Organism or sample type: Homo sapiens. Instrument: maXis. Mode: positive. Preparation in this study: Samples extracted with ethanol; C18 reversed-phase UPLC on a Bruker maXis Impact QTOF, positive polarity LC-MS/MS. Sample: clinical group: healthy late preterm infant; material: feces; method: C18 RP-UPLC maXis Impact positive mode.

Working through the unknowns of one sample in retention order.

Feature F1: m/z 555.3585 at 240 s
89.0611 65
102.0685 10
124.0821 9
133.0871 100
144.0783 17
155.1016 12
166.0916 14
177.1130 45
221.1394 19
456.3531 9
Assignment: By mass alone: 89.0611 C4H9O2+. No formula scored well. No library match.

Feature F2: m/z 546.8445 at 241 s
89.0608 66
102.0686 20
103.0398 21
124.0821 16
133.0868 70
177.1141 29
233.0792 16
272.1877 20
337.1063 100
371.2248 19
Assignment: By mass alone: 89.0608 C4H9O2+. No formula scored well. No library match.

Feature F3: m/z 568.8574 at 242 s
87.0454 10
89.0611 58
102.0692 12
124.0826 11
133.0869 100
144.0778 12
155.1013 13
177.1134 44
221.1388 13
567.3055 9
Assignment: By mass alone: 89.0611 C4H9O2+, 87.0454 C4H7O2+. No formula scored well. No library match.

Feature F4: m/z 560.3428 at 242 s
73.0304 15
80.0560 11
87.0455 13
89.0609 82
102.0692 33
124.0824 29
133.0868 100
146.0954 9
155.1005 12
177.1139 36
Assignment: By mass alone: 89.0609 C4H9O2+, 87.0455 C4H7O2+, 73.0304 C3H5O2+. No formula scored well. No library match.

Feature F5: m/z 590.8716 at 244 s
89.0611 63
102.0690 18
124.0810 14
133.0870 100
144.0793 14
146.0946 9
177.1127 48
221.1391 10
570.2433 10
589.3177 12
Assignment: By mass alone: 89.0611 C4H9O2+. No formula scored well. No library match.

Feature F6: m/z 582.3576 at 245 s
80.0550 10
89.0610 70
102.0687 23
124.0819 27
126.0226 12
133.0870 100
146.0957 13 C10H12N+
155.1019 10
177.1135 25
579.3517 18
Assignment: Tentative composition C38H48NO4+. This ion alone may not settle the call.

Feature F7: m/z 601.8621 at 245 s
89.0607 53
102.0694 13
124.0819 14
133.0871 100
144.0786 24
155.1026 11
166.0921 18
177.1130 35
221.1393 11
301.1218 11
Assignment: By mass alone: 89.0607 C4H9O2+. No formula scored well. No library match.

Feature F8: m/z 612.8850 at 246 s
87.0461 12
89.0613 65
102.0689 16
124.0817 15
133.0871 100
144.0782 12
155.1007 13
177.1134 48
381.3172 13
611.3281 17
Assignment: By mass alone: 89.0613 C4H9O2+, 87.0461 C4H7O2+. No formula scored well. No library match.

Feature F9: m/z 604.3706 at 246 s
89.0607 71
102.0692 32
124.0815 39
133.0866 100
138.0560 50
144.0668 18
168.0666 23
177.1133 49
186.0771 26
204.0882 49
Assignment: By mass alone: 89.0607 C4H9O2+. No formula scored well. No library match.

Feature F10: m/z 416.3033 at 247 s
107.0854 49 C8H11+
123.1179 74 C9H15+
125.0952 32 C8H13O+
133.0884 47
143.1077 32 C8H15O2+
159.1145 44
220.1345 37 C13H18NO2+
299.1431 70
398.1166 32
416.3056 100 C22H42NO6+ precursor
Assignment: C22H42NO6+; most likely C22H41NO6 as [M+H]+. No structure assigned. A better scan would help confirm this.

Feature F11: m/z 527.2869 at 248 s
141.0194 18 C6H5O4+
253.1945 13 C19H25+
255.2130 15 C19H27+
279.2126 24 C21H27+
297.2233 100 C21H29O+
298.2261 29
315.2334 47 C21H31O2+
316.2382 12
333.2450 31 C21H33O3+
428.3198 16
Assignment: Tentative composition C27H43O10+.

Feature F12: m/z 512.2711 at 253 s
126.0228 100 C2H8NO3S+
159.1182 24 C12H15+
161.1336 20 C12H17+
199.1492 12 C15H19+
208.0650 15 C7H14NO4S+
319.2437 17
337.2541 48
355.2647 43
462.2693 45
480.2801 32
Assignment: Ion formula C26H42NO7S+; adduct and structure open. A better scan would help confirm this.

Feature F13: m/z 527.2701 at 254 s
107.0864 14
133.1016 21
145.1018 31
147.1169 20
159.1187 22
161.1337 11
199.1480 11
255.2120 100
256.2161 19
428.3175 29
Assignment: No formula scored well. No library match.

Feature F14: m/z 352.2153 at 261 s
121.1036 24 C9H13+
133.1025 28 C10H13+
157.1020 37 C12H13+
159.1189 29 C12H15+
197.0826 40 C10H13O4+
288.1978 41 C18H26NO2+ loss of CH2O2 + H2O
316.1935 100 C19H26NO3+ loss of 2 H2O
317.1975 23
334.2027 83 C19H28NO4+ loss of H2O
352.2181 67
Assignment: Tentative composition C19H30NO5+.

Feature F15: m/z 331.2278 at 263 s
131.0853 44 C10H11+
133.1015 35 C10H13+
145.1017 60 C11H13+
147.1177 39 C11H15+
149.0608 100 C9H9O2+
171.1186 38 C13H15+
185.1342 76 C14H17+
187.1496 46 C14H19+
211.1499 37 C16H19+
229.1602 46 C16H21O+
Assignment: Ion formula C21H31O3+; adduct and structure open. A better scan would help confirm this.

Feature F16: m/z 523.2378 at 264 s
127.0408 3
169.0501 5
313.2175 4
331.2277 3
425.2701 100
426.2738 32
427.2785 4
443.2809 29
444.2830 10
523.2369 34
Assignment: Mass differences fit SO3 to 443.2809. Formula candidates: C27H41O6P2+ (score 0.14, explains 100%). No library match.

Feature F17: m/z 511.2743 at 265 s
133.1016 49 C10H13+
145.1019 39 C11H13+
157.1020 74 C12H13+
159.1174 39 C12H15+
211.1486 34 C16H19+
239.1800 32 C18H23+
253.1960 85 C19H25+
351.1635 53 C19H27O4S+
395.2958 100 C24H43O2S+
396.2993 32
Assignment: C27H43O7S+; most likely C27H42O7S as [M+H]+. No structure assigned. Likely class: Steroids and steroid derivatives.

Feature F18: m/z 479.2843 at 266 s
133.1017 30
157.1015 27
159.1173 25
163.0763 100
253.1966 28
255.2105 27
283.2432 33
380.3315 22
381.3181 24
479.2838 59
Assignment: No formula scored well. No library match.

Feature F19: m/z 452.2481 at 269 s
157.1020 12 C12H13+
159.1183 20 C12H15+
251.1803 29 C19H23+
253.1958 14 C19H25+
277.1964 20 C21H25+
295.2065 100 C21H27O+
296.2097 17
327.1794 19 C21H27OS+
416.2264 12 C24H34NO3S+ loss of 2 H2O
435.2220 15 C24H35O5S+ loss of NH3
Assignment: C24H38NO5S+; most likely C24H37NO5S as [M+H]+. No structure assigned. Likely class: Steroids and steroid derivatives.

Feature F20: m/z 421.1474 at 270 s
85.0302 6 C4H5O2+
105.0707 5 C8H9+
107.0885 5
119.0866 7 C9H11+
121.1025 5 C9H13+
145.1007 7
159.1177 5 C12H15+
324.2355 7
419.2103 5
421.1477 100 C19H26NaO9+ precursor
Assignment: Tentative composition C19H26NaO9+. A better scan would help confirm this.

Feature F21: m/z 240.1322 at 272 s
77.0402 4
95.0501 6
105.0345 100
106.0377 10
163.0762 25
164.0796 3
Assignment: Formula candidates: C11H18N3O3+ (score 0.11, explains 93%). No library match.

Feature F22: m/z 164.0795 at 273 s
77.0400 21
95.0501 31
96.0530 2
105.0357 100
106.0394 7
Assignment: C10H11O2+; most likely C10H10O2 as [M+H]+. No structure assigned. What was isolated is the M+1 isotope of that ion.

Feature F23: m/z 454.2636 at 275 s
147.1171 21 C11H15+
159.1175 32 C12H15+
186.0594 30 C8H12NO2S+
211.1480 25 C16H19+
223.1500 17
253.1961 100 C19H25+
254.2001 23
279.2111 98 C21H27+
280.2146 23
297.2218 52 C21H29O+
Assignment: C24H40NO5S+; most likely C24H39NO5S as [M+H]+. No structure assigned. Likely class: Steroids and steroid derivatives.

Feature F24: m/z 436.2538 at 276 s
159.1173 33 C12H15+
161.1331 45 C12H17+
213.1653 17 C16H21+
253.1950 22 C19H25+
279.2106 58 C21H27+
297.2223 100 C21H29O+
298.2259 28
315.2316 49 C21H31O2+
316.2344 18
419.2276 37 C24H35O4S+ loss of NH3
Assignment: C24H38NO4S+; most likely C24H37NO4S as [M+H]+. No structure assigned.
Possible structures for C24H37NO4S [M+H]+ (probability): CC(=O)C1C(SCC(N)C(=O)O)CC2C3CC=C4CC(O)CCC4(C)C3CCC21C 54%; none of these 46%

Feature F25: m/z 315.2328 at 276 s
105.0342 35 C7H5O+
105.0721 5 C8H9+
147.1168 7 C11H15+
149.0604 100 C9H9O2+
150.0641 7
159.1183 7 C12H15+
161.1333 9 C12H17+
209.0607 9
281.2265 10
299.2361 4
Assignment: Tentative composition C21H31O2+.

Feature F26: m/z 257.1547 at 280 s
85.0299 89 C4H5O2+
91.0552 27 C7H7+
103.0396 14
105.0351 67 C7H5O+
105.0708 34 C8H9+
119.0863 26 C9H11+
144.1024 56
162.1134 100
163.0770 37 C10H11O2+ loss of C7H10
165.0902 17 C10H13O2+ loss of C7H8
Assignment: Ion formula C17H21O2+; adduct and structure open. A better scan would help confirm this.

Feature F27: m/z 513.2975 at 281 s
141.0186 38 C6H5O4+
147.1178 19 C11H15+
159.1181 24 C12H15+
253.1955 21 C19H25+
255.2124 20
281.2279 43
299.2381 100 C21H31O+
300.2401 24
317.2486 42
513.2993 54 C26H45N2O6S+ precursor
Assignment: Tentative composition C26H45N2O6S+. This ion alone may not settle the call.

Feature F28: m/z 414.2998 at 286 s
105.0340 16 C7H5O+
113.0611 10 C6H9O2+
133.1016 8 C10H13+
147.1187 8 C11H15+
149.0603 100 C9H9O2+
150.0644 11
159.1179 7 C12H15+
173.1345 6 C13H17+
227.1427 7 C16H19O+
414.3020 7 C26H40NO3+ precursor
Assignment: [M+H-2H2O]+ of C26H43NO5; probably Glycoursodeoxycholic acid, CC(CCC(=O)NCC(=O)O)C1CCC2C3C(O)CC4CC(O)CCC4(C)C3CCC12C or a near isomer. Likely class: Steroids and steroid derivatives. A better scan would help confirm this.

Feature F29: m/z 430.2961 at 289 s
97.1025 21 C7H13+
125.0964 74 C8H13O+
149.0596 21 C9H9O2+
171.1028 40 C9H15O3+
175.1124 15 C12H15O+
189.1131 52 C9H17O4+
227.1280 84 C12H19O4+
235.1321 21 C14H19O3+
245.1375 100
415.2343 16
Assignment: Tentative composition C26H40NO4+. Likely class: Steroids and steroid derivatives. May be an in-source fragment.

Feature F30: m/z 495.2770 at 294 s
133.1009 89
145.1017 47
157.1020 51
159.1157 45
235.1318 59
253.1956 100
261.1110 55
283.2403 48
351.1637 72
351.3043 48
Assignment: Formula candidates: C30H39O6+ (score 0.59, explains 87%). If C30H39O6+: peaks explained: 351.1637 C22H23O4+, 283.2403 C21H31+, 261.1110 C15H17O4+, 253.1956 C19H25+, 235.1318 C14H19O3+, 157.1020 C12H13+, 145.1017 C11H13+, 133.1009 C10H13+. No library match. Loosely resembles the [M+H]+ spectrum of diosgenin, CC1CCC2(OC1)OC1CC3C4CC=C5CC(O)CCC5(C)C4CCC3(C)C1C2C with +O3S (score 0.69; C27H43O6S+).
